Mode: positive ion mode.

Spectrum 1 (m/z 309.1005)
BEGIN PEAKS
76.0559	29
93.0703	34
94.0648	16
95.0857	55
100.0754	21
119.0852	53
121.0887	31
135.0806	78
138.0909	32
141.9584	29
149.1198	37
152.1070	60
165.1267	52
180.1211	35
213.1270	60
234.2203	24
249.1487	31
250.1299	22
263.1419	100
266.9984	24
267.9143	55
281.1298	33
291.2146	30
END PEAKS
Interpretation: Fragments with one fitting formula: 152.1070 C9H14NO+, 135.0806 C9H11O+, 119.0852 C9H11+, 95.0857 C7H11+, 94.0648 C6H8N+, 93.0703 C7H9+.

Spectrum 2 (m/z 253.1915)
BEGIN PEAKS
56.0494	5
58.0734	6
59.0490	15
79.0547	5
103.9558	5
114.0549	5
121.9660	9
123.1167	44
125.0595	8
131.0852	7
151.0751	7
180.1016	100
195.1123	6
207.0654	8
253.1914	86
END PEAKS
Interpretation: Likely formula C14H24N2O2 ([M+H]+, ion C14H25N2O2+). (p = 0.73).
Peaks:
  253.1914 = C14H25N2O2+ precursor
  195.1123 = C10H15N2O2+ loss of C4H10
  180.1016 = C10H14NO2+ loss of C4H11N
  151.0751 = C9H11O2+
  131.0852 = C10H11+
  125.0595 = C7H9O2+
  123.1167 = C9H15+
  114.0549 = C5H8NO2+
  79.0547 = C6H7+
  59.0490 = C3H7O+
  56.0494 = C3H6N+

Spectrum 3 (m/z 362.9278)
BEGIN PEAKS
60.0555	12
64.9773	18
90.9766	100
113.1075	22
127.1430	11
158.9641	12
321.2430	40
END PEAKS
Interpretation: Reads as inorganic or metal-containing ion. (p = 0.80).

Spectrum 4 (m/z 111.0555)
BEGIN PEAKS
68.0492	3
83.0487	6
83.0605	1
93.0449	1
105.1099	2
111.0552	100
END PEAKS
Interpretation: Likely formula C5H6N2O ([M+H]+, ion C5H7N2O+).

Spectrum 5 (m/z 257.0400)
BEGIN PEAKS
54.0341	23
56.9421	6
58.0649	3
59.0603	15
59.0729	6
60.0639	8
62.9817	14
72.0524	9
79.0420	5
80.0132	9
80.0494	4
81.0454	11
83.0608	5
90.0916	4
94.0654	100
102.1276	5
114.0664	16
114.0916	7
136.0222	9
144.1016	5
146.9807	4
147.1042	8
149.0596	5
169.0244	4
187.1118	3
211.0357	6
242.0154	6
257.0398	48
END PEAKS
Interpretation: Fragments with one fitting formula: 83.0608 C4H7N2+, 81.0454 C4H5N2+, 80.0132 C4H2NO+, 54.0341 C3H4N+. Candidate ion formulas, none certain: C9H9N2O7+, score 0.49.

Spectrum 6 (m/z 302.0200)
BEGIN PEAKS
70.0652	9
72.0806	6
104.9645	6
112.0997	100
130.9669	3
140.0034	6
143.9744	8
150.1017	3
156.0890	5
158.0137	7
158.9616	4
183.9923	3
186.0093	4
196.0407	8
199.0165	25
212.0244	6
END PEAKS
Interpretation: Fragments with one fitting formula: 72.0806 C4H10N+, 70.0652 C4H8N+.

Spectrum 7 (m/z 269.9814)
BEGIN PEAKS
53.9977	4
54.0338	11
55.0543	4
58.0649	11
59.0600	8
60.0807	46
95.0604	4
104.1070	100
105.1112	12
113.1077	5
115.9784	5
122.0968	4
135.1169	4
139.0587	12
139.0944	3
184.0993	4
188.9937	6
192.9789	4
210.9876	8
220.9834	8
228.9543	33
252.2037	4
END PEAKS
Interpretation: Fragments with one fitting formula: 60.0807 C3H10N+, 59.0600 C2H7N2+, 58.0649 C3H8N+, 54.0338 C3H4N+.

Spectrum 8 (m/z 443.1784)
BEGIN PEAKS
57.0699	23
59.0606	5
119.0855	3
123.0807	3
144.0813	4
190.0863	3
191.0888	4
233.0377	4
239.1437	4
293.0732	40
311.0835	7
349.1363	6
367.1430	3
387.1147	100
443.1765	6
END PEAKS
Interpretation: Losses from the precursor: C4H8 to 387.1147. Fragments with one fitting formula: 57.0699 C4H9+.

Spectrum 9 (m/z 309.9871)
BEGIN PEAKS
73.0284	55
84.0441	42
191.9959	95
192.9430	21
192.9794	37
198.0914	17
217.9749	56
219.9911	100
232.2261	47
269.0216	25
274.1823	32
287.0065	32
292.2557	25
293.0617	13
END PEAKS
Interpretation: Fragments with one fitting formula: 84.0441 C4H6NO+, 73.0284 C3H5O2+. Commonly read as 84.0441 (glutamate or glutamine fragment), though other structures fit. Candidate ion formulas, none certain: C8H8NO10S+, score 0.15.

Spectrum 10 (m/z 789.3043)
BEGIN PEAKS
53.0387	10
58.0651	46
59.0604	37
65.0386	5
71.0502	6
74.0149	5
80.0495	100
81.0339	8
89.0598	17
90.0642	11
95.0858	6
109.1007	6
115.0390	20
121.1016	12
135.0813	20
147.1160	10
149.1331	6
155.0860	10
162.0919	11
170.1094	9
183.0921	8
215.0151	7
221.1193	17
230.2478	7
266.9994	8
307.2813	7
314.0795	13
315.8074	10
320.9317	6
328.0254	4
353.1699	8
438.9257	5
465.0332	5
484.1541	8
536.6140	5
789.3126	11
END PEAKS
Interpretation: Fragments with one fitting formula: 155.0860 C12H11+, 149.1331 C11H17+, 121.1016 C9H13+, 115.0390 C5H7O3+, 109.1007 C8H13+, 95.0858 C7H11+, 89.0598 C4H9O2+, 81.0339 C5H5O+, 80.0495 C5H6N+, 65.0386 C5H5+, 59.0604 C2H7N2+, 58.0651 C3H8N+, 53.0387 C4H5+. Commonly read as 89.0598 (polyethylene glycol unit), though other structures fit.

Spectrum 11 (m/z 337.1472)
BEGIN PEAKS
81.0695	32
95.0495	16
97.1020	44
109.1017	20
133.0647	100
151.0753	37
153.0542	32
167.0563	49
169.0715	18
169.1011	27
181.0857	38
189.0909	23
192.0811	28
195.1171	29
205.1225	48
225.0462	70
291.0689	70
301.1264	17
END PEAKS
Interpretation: Losses from the precursor: 2 H2O to 301.1264. Fragments with one fitting formula: 169.1011 C13H13+, 167.0563 C6H7N4O2+, 109.1017 C8H13+, 95.0495 C6H7O+, 81.0695 C6H9+.

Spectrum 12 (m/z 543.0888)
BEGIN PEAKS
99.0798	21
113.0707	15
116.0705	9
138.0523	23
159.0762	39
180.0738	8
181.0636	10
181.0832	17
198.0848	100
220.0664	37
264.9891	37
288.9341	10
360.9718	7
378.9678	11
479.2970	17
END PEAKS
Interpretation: Fragments with one fitting formula: 159.0762 C6H11N2O3+, 116.0705 C5H10NO2+, 113.0707 C5H9N2O+.

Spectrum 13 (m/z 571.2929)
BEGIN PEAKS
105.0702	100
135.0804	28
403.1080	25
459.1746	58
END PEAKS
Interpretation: Best ion formula, uncertain: C33H39N4O5+. (p = 0.51).
Peaks:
  135.0804 = C9H11O+
  105.0702 = C8H9+

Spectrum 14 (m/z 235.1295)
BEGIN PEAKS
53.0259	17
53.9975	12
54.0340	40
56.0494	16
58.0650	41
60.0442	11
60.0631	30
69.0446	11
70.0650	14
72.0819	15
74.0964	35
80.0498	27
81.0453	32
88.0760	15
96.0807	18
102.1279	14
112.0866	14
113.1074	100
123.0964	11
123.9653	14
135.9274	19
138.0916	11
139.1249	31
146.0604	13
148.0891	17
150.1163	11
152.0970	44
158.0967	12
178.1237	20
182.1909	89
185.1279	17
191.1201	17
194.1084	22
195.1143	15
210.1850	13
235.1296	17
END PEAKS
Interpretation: Fragments with one fitting formula: 113.1074 C6H13N2+, 112.0866 C5H10N3+, 102.1279 C6H16N+, 96.0807 C6H10N+, 88.0760 C4H10NO+, 74.0964 C4H12N+, 70.0650 C4H8N+, 69.0446 C3H5N2+, 60.0442 C2H6NO+, 58.0650 C3H8N+, 56.0494 C3H6N+, 54.0340 C3H4N+.

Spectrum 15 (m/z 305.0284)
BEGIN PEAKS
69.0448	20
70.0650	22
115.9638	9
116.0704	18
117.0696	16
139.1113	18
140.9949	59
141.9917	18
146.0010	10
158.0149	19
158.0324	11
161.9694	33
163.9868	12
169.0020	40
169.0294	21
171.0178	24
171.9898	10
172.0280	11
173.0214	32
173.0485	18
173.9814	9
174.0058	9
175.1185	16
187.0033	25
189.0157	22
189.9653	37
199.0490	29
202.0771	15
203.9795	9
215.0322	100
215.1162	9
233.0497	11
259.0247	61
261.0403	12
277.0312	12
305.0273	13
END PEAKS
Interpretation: Fragments with one fitting formula: 70.0650 C4H8N+, 69.0448 C3H5N2+. Commonly read as 70.0650 (proline immonium), though other structures fit.

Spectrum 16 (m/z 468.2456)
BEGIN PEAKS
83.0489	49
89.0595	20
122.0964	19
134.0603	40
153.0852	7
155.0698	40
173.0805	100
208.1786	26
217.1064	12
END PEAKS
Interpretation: Fragments with one fitting formula: 122.0964 C8H12N+, 89.0595 C4H9O2+, 83.0489 C5H7O+. Commonly read as 89.0595 (polyethylene glycol unit), though other structures fit.
